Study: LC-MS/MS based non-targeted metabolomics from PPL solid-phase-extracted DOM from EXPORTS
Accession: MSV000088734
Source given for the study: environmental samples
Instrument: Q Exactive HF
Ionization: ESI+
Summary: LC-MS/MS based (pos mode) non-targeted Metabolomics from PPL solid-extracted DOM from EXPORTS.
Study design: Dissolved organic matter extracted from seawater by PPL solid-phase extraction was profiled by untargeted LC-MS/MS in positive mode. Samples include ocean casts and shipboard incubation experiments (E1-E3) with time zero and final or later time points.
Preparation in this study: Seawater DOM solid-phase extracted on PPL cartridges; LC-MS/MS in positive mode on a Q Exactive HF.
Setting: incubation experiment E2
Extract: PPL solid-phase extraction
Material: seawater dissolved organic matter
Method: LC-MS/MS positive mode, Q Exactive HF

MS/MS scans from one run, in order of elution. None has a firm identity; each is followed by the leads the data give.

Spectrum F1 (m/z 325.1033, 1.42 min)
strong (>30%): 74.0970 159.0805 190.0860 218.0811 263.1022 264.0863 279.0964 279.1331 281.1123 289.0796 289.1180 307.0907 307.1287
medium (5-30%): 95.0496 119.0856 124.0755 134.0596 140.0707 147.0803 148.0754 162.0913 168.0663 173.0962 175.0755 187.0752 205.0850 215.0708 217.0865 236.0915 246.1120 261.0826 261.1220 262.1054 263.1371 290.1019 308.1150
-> Best ion formula, uncertain: C14H17N2O7+. This scan alone may not settle the call.

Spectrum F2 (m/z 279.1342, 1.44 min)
strong (>30%): 279.1350 [C14H19N2O4+ precursor]
medium (5-30%): 233.1282 261.0853 261.1232
weak (<5%): 72.0450 [C3H6NO+] 93.0705 [C7H9+] 107.0863 [C8H11+] 117.0700 [C9H9+] 119.0857 [C9H11+] 121.1020 [C9H13+] 124.0760 [C7H10NO+] 145.0650 [C10H9O+] 145.1018 [C11H13+] 146.0631 147.0805 [C10H11O+] 151.0866 [C8H11N2O+] 159.0805 [C11H11O+] 161.0960 [C11H13O+] 173.0592 173.0959 [C12H13O+] 174.0900 187.0753 [C12H11O2+] 190.0866 [C11H12NO2+] 205.0855 215.0687 216.0660 [C12H10NO3+] 216.1019 [C13H14NO2+] 218.0811 [C12H12NO3+] 218.1181 [C13H16NO2+] 219.1107 220.0972 [C12H14NO3+] 233.0888 235.1095 [C12H15N2O3+] 235.1438 243.1129 [C14H15N2O2+] 262.1064
-> Best ion formula, uncertain: C14H19N2O4+.

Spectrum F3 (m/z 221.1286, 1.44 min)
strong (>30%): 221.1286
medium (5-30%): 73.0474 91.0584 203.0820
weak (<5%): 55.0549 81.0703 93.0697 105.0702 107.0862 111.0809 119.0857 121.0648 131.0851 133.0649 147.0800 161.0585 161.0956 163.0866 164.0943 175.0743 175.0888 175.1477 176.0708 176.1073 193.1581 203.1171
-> Best ion formula, uncertain: C12H17N2O2+.

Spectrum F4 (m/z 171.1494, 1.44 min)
strong (>30%): 72.0450 [C3H6NO+] 89.0715 [C3H9N2O+] 171.1492 [C9H19N2O+ precursor]
medium (5-30%): 55.0549 [C4H7+] 83.0860 [C6H11+]
weak (<5%): 111.0439 112.0759 125.0600 143.0854 148.9773
-> Ion C9H19N2O+, likely [M+H]+ of C9H18N2O; structure open.
Structure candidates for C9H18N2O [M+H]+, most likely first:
3-Cyclohexyl-1,1-dimethylurea, CN(C)C(=O)NC1CCCCC1, p=0.14
not listed, p=0.86

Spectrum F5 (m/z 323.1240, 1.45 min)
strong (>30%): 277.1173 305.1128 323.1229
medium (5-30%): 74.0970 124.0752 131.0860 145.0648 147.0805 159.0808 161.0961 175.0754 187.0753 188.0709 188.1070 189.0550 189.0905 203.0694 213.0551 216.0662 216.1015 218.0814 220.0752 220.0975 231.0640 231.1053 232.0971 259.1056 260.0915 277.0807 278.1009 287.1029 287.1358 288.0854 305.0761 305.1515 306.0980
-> Losses from the precursor: NH3 to 306.0980, 2 H2O to 287.1029. Small ions: 159.0808 C11H11O+, 131.0860 C10H11+, 74.0970 C4H12N+.

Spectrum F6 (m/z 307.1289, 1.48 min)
strong (>30%): 307.1299 [C15H19N2O5+ precursor]
medium (5-30%): 84.0814 [C5H10N+] 187.0756 [C12H11O2+] 215.0706 [C13H11O3+] 215.1394 219.8329 233.0800 243.1702 245.1278 247.1100 261.0825 261.1220 289.0782 289.1186 [C15H17N2O4+]
weak (<5%): 74.0969 [C4H12N+] 105.0707 [C8H9+] 110.0609 [C6H8NO+] 131.0857 [C10H11+] 150.0542 159.0804 [C11H11O+] 173.0960 [C12H13O+] 177.0540 190.0879 [C11H12NO2+] 191.0705 [C11H11O3+] 200.1077 [C13H14NO+] 201.0542 218.1181 [C13H16NO2+] 219.8106 243.1094 244.0970 [C14H14NO3+] 262.1094 263.1387 271.1074 275.1033 [C14H15N2O4+] 289.1519 290.1024 [C15H16NO5+]
-> Ion C15H19N2O5+, likely [M+H]+ of C15H18N2O5; structure open.

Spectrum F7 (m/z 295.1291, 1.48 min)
strong (>30%): 277.1187 [C14H17N2O4+] 295.1289 [C14H19N2O5+ precursor]
medium (5-30%): 105.0701 [C8H9+] 109.0649 [C7H9O+] 119.0856 [C9H11+] 133.0651 [C9H9O+] 147.0801 [C10H11O+] 149.0599 [C9H9O2+] 159.0795 163.0742 167.0788 175.0757 [C11H11O2+] 189.0539 189.0912 [C12H13O2+] 203.0703 [C12H11O3+] 204.0666 [C11H10NO3+] 232.0975 [C13H14NO3+] 233.1287 [C13H17N2O2+] 234.1116 235.1090 [C12H15N2O3+] 249.1240 [C13H17N2O3+] 250.1086 [C13H16NO4+] 259.1066 263.1378 277.0802 277.1562 278.1031 [C14H16NO5+]
weak (<5%): 133.1013 [C10H13+] 161.0963 [C11H13O+] 204.1018 [C12H14NO2+] 214.0872 [C13H12NO2+] 231.0665 [C13H11O4+] 231.1107 245.1283 249.0885 [C12H13N2O4+] 260.0938
-> Ion C14H19N2O5+, likely [M+H]+ of C14H18N2O5; structure open.

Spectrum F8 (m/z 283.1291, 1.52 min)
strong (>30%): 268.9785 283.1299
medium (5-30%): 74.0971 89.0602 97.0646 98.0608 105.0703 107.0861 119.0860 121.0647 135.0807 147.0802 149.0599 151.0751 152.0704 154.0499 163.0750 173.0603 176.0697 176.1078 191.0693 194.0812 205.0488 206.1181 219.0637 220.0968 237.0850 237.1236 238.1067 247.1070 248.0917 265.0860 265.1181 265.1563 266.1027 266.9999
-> Composition C13H19N2O5+; not identified further. This ion alone may not settle the call.

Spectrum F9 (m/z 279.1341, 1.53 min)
strong (>30%): 279.1345 [C14H19N2O4+ precursor]
medium (5-30%): 233.1286 [C13H17N2O2+] 247.1079 [C13H15N2O3+] 261.1230
weak (<5%): 81.0708 [C6H9+] 105.0700 [C8H9+] 109.0646 [C7H9O+] 117.0702 [C9H9+] 119.0855 [C9H11+] 131.0852 [C10H11+] 133.0652 [C9H9O+] 136.0764 [C8H10NO+] 145.0649 [C10H9O+] 146.0623 159.0804 [C11H11O+] 161.0593 [C10H9O2+] 161.0957 162.0915 [C10H12NO+] 163.0753 [C10H11O2+] 174.0921 [C11H12NO+] 177.0891 187.0747 188.0700 188.0932 [C8H14NO4+] 190.0859 191.0681 205.0853 215.1191 [C13H15N2O+] 216.0639 216.1024 [C13H14NO2+] 220.0958 233.0903 235.1446 [C13H19N2O2+] 237.0856 261.0870 262.1078 [C14H16NO4+]
-> Best ion formula, uncertain: C14H19N2O4+.

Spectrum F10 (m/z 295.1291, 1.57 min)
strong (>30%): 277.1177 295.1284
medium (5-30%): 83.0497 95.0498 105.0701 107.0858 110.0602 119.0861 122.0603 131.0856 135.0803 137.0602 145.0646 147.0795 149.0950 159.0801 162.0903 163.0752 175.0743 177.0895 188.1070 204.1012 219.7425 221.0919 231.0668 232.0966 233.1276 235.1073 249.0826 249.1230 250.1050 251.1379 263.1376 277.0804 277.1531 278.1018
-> Best ion formula, uncertain: C14H19N2O5+.

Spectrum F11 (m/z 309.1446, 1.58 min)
strong (>30%): 291.1341 [C15H19N2O4+] 309.1449 [C15H21N2O5+ precursor]
medium (5-30%): 74.0969 [C4H12N+] 83.0497 [C5H7O+] 110.0600 [C6H8NO+] 124.0760 [C7H10NO+] 147.0809 [C10H11O+] 147.0920 [C9H11N2+] 159.0805 [C11H11O+] 161.0960 [C11H13O+] 173.0965 [C12H13O+] 174.0918 [C11H12NO+] 175.0755 [C11H11O2+] 189.0552 [C11H9O3+] 189.0908 [C12H13O2+] 202.0866 [C12H12NO2+] 203.0697 217.0844 218.0819 [C12H12NO3+] 219.8843 231.1124 235.1075 245.0864 245.1276 247.1446 [C14H19N2O2+] 249.0871 [C12H13N2O4+] 259.1085 [C14H15N2O3+] 263.1020 263.1390 [C14H19N2O3+] 264.0876 [C13H14NO5+] 273.0834 273.1227 277.1185 [C14H17N2O4+] 291.0963 292.0820
weak (<5%): 246.0771 [C13H12NO4+]
-> Ion C15H21N2O5+, likely [M+H]+ of C15H20N2O5; structure open.

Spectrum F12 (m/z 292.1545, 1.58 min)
strong (>30%): 292.1544 [C16H22NO4+ precursor]
medium (5-30%): 274.1085 274.1438 [C16H20NO3+]
weak (<5%): 74.0969 [C4H12N+] 100.0752 [C5H10NO+] 139.0400 [C7H7O3+] 160.1117 [C11H14N+] 174.0922 [C11H12NO+] 176.1072 [C11H14NO+] 200.0715 204.1021 [C12H14NO2+] 208.1127 [C15H14N+] 218.0809 246.1142 [C14H16NO3+] 246.1487 275.1029 275.1405
-> Composition C16H22NO4+; not identified further.
Structure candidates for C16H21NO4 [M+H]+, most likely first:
diethyl 2-[(2,4-dimethylanilino)methylidene]propanedioate, CCOC(=O)C(=CNc1ccc(C)cc1C)C(=O)OCC, p=0.05
diethyl 2-[(2,3-dimethylanilino)methylidene]propanedioate, CCOC(=O)C(=CNc1cccc(C)c1C)C(=O)OCC, p=0.05
CCOC(=O)C(=Cc1ccc(N(C)C)cc1)C(=O)OCC, p=0.03
not listed, p=0.87

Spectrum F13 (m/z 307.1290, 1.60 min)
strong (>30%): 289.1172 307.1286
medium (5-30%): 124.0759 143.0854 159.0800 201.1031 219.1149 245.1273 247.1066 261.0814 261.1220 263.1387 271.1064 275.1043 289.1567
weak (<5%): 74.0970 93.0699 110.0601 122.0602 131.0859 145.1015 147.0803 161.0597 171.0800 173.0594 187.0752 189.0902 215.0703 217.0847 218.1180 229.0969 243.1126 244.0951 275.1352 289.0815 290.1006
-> Composition C15H19N2O5+; not identified further. This scan alone may not settle the call.

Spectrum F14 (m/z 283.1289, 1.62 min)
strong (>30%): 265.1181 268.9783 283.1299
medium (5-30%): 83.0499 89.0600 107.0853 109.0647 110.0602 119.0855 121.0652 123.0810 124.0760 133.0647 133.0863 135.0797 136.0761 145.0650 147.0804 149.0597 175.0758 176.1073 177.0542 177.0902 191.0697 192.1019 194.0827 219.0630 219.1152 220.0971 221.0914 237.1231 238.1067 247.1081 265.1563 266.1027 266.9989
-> Best ion formula, uncertain: C13H19N2O5+.

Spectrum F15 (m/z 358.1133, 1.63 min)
strong (>30%): 74.0970 [C4H12N+]
medium (5-30%): 55.0737 57.0705 [C4H9+] 87.0443 [C4H7O2+] 111.0449 [C6H7O2+] 175.0756 [C11H11O2+] 182.1539 232.0983 [C13H14NO3+] 248.0934 [C13H14NO4+] 250.1073 276.0871 [C14H14NO5+] 280.2297 287.6995 294.0976 [C14H16NO6+] 312.1018 314.0929 322.0910 340.0992
-> Best ion formula, uncertain: C15H20NO9+.

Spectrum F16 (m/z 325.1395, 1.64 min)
strong (>30%): 307.0891 307.1289 325.1390 [C15H21N2O6+ precursor]
medium (5-30%): 74.0968 [C4H12N+] 110.0603 [C6H8NO+] 119.0856 [C9H11+] 145.0643 [C10H9O+] 145.1012 [C11H13+] 147.0806 [C10H11O+] 149.0598 [C9H9O2+] 159.0801 [C11H11O+] 161.0957 [C11H13O+] 163.0751 [C10H11O2+] 164.0704 [C9H10NO2+] 168.0663 [C8H10NO3+] 175.0748 187.0745 189.0907 [C12H13O2+] 190.0849 191.0685 191.1053 206.0811 [C11H12NO3+] 218.0808 219.0642 220.0968 [C12H14NO3+] 221.8759 233.0804 234.1125 [C13H16NO3+] 261.1221 262.1074 [C14H16NO4+] 263.1391 [C14H19N2O3+] 279.0945 279.1335 289.0783 289.1176 307.1673
-> Composition C15H21N2O6+; not identified further. This scan alone may not settle the call.
